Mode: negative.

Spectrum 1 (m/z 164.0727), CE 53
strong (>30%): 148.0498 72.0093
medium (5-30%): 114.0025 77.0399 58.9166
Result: Fragments with one fitting formula: 77.0399 C6H5-, 72.0093 C2H2NO2-. Formula: undetermined. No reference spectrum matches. It comes off at 499 s.

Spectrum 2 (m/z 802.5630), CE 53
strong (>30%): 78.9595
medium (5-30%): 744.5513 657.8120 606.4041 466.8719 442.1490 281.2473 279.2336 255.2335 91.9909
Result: Likely formula C42H80NO8P ([M+HCOO]-, ion C43H81NO10P-). Likely class: Glycerophospholipids. A better scan would help confirm this. Estimated probability 0.79. It comes off at 503 s.
Fragment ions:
  m/z 78.9595 O3P-
  m/z 255.2335 C16H31O2-
  m/z 279.2336 C18H31O2-

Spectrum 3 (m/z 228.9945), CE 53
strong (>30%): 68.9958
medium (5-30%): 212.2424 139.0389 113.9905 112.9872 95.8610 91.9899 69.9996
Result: The ion is C4H3F6O4-. Likely class: Organooxygen compounds. A better scan would help confirm this. Estimated probability 0.97. It comes off at 509 s.
Fragment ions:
  m/z 68.9958 CF3-

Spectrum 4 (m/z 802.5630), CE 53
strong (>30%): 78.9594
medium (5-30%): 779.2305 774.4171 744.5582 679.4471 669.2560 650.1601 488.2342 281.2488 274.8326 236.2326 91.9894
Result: Likely formula C42H80NO8P ([M+HCOO]-, ion C43H81NO10P-). Likely class: Glycerophospholipids. A better scan would help confirm this. Estimated probability 0.81. It comes off at 506 s.
Fragment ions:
  m/z 78.9594 O3P-
  m/z 281.2488 C18H33O2-

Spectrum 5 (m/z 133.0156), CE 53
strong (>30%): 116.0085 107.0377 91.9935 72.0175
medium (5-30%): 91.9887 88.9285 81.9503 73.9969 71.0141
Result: Tentative composition C5HN4O-. A better scan would help confirm this. Some main peaks are unassigned, so the spectrum may be mixed. It comes off at 519 s.

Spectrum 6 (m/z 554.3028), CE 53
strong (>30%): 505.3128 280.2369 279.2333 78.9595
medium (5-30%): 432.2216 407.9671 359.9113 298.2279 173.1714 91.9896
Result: Tentatively the lipid LPC 18:2 (C26H50NO7P, [M+Cl]-). A better scan would help confirm this. Estimated probability 0.66. It comes off at 538 s.
Fragment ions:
  m/z 279.2333 C18H31O2-

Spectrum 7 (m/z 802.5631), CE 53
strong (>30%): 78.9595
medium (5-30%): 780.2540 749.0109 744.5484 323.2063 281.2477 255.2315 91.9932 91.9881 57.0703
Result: Tentative composition C43H81NO10P-. A better scan would help confirm this. It comes off at 500 s.

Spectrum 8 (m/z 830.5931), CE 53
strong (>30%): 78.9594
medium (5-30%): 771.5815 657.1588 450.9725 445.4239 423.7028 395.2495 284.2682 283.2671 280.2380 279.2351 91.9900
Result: Tentatively the lipid PC 36:2 (C44H84NO8P, [M+HCOO]-). Estimated probability 0.65. It comes off at 500 s.
Fragment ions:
  m/z 78.9594 O3P-
  m/z 771.5815 C43H82NO8P-•

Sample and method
Source: Mus musculus
Acquired on: Thermo Q Exactive Orbitrap
Preparation in this study: Duodenal content extracted with acetone/acetonitrile/methanol with amino acid internal standards; HILIC (ZIC-HILIC) LC-MS/MS on Q Exactive Orbitrap, polarity switching, data-dependent MS2; QC-based normalization.
Treatment: intracerebroventricular leptin
Material: duodenum intestinal content
Time: 4 h after injection
Dose: 3 µg per mouse
Sample: treatment group: Leptin
Study: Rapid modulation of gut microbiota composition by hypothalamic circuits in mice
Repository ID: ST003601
